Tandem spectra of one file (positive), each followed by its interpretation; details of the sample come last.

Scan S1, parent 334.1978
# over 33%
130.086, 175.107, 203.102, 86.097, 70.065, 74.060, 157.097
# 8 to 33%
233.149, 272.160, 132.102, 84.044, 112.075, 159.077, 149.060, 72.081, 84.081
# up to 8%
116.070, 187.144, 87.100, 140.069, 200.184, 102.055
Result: [M+H]+ of C14H27N3O6; a weak lead is Thr-Thr-Leu, CC(C)CC(NC(=O)C(NC(=O)C(N)C(C)O)C(C)O)C(=O)O or something close to it. (p = 0.51). RT 63 s.
Candidates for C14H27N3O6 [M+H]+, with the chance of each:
- Thr-Thr-Leu, CC(C)CC(NC(=O)C(NC(=O)C(N)C(C)O)C(C)O)C(=O)O (15%)
- Thr-Thr-Ile, CCC(C)C(NC(=O)C(NC(=O)C(N)C(C)O)C(C)O)C(=O)O (11%)
- something else (74%)
Peaks:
- 70.065 = C4H8N+
- 72.081 = C4H10N+
- 74.060 = C3H8NO+
- 84.044 = C4H6NO+
- 84.081 = C5H10N+
- 86.097 = C5H12N+
- 102.055 = C4H8NO2+
- 112.075 = C6H10NO+
- 116.070 = C5H10NO2+
- 130.086 = C6H12NO2+
- 132.102 = C6H14NO2+
- 149.060 = C9H9O2+
- 157.097 = C7H13N2O2+
- 159.077 = C6H11N2O3+
- 175.107 = C7H15N2O3+
- 187.144 = C9H19N2O2+
- 203.102 = C8H15N2O4+
- 233.149 = C10H21N2O4+
- 272.160 = C12H22N3O4+ loss of C2H6O2

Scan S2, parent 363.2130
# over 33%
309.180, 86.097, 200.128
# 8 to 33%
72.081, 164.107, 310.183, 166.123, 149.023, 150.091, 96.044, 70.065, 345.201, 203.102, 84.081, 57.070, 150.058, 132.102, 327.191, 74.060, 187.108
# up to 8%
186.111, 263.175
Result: C16H31N2O7+; most likely C16H30N2O7 as [M+H]+. No structure assigned. (p = 0.75). RT 64 s.
Peaks:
- 57.070 = C4H9+
- 70.065 = C4H8N+
- 72.081 = C4H10N+
- 74.060 = C3H8NO+
- 84.081 = C5H10N+
- 86.097 = C5H12N+
- 96.044 = C5H6NO+
- 132.102 = C6H14NO2+
- 149.023 = C8H5O3+
- 150.091 = C9H12NO+
- 164.107 = C10H14NO+
- 166.123 = C10H16NO+
- 187.108 = C8H15N2O3+
- 200.128 = C10H18NO3+
- 203.102 = C8H15N2O4+
- 263.175 = C15H23N2O2+
- 309.180 = C16H25N2O4+ loss of 3 H2O
- 327.191 = C16H27N2O5+ loss of 2 H2O
- 345.201 = C16H29N2O6+ loss of H2O

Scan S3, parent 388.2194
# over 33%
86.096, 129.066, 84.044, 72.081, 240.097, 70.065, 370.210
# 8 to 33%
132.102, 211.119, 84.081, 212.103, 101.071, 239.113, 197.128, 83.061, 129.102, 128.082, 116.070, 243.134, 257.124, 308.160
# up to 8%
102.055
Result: [M+H]+ of C16H29N5O6; a weak lead is Gln-Gln-Leu, CC(C)CC(NC(=O)C(CCC(N)=O)NC(=O)C(N)CCC(N)=O)C(=O)O or something close to it. Likely class: Polypeptides. (p = 0.51). RT 64 s.
Candidates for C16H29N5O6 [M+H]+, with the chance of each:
- Gln-Gln-Leu, CC(C)CC(NC(=O)C(CCC(N)=O)NC(=O)C(N)CCC(N)=O)C(=O)O (43%)
- Gln-Gln-Ile, CCC(C)C(NC(=O)C(CCC(N)=O)NC(=O)C(N)CCC(N)=O)C(=O)O (10%)
- something else (47%)
Peaks:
- 70.065 = C4H8N+
- 72.081 = C4H10N+
- 83.061 = C4H7N2+
- 84.044 = C4H6NO+
- 84.081 = C5H10N+
- 86.096 = C5H12N+
- 101.071 = C4H9N2O+
- 102.055 = C4H8NO2+
- 116.070 = C5H10NO2+
- 128.082 = C5H10N3O+
- 129.066 = C5H9N2O2+
- 129.102 = C6H13N2O+
- 132.102 = C6H14NO2+
- 197.128 = C10H17N2O2+
- 212.103 = C9H14N3O3+
- 239.113 = C10H15N4O3+
- 240.097 = C10H14N3O4+
- 243.134 = C11H19N2O4+
- 257.124 = C10H17N4O4+
- 308.160 = C15H22N3O4+ loss of CH8N2O2
- 370.210 = C16H28N5O5+ loss of H2O

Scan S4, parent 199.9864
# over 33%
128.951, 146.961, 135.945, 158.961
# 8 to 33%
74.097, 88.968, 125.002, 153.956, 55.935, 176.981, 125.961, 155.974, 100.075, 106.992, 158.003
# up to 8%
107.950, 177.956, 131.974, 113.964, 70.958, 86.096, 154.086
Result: Likely inorganic or metal-containing ion. (p = 0.80). RT 65 s.

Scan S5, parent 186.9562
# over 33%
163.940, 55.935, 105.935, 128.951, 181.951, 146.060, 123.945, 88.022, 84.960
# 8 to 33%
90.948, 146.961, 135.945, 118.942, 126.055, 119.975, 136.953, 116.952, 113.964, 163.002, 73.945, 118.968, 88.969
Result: Likely inorganic or metal-containing ion. (p = 0.80). RT 69 s.

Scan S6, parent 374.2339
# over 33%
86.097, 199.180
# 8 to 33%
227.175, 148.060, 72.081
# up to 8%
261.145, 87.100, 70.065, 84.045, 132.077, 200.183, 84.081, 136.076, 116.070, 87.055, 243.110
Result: Low-mass fragments fit 86.097 C5H12N+, 84.045 C4H6NO+, 72.081 C4H10N+, 70.065 C4H8N+. RT 70 s.

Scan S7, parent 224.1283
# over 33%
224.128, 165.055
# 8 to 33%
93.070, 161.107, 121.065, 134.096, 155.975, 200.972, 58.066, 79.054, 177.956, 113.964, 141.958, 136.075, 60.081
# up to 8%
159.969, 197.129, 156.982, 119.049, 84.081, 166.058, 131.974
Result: The ion is C12H18NO3+. This scan alone may not settle the call. (p = 0.98). RT 74 s.
Peaks:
- 58.066 = C3H8N+
- 60.081 = C3H10N+
- 79.054 = C6H7+
- 84.081 = C5H10N+
- 93.070 = C7H9+
- 119.049 = C8H7O+
- 121.065 = C8H9O+
- 134.096 = C9H12N+ loss of C3H6O3
- 136.075 = C8H10NO+ loss of C4H8O2
- 165.055 = C9H9O3+ loss of C3H9N
- 224.128 = C12H18NO3+ precursor

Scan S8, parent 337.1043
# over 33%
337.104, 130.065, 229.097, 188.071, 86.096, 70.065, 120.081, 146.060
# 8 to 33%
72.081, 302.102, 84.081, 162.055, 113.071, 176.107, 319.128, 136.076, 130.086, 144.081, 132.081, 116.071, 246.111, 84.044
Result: Low-mass fragments fit 144.081 C10H10N+, 136.076 C8H10NO+, 132.081 C9H10N+, 130.065 C9H8N+, 120.081 C8H10N+, 116.071 C5H10NO2+, 113.071 C5H9N2O+, 86.096 C5H12N+, 84.081 C5H10N+, 84.044 C4H6NO+, 72.081 C4H10N+, 70.065 C4H8N+. RT 76 s.

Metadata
Source: Mus musculus
Acquired on: Q Exactive
Sample metadata: strain: C57BL/6N; material: feces; method: C18 UHPLC, Q Exactive, positive mode
Dataset: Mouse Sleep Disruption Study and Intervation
Keywords: Sleep Disruption
Accession: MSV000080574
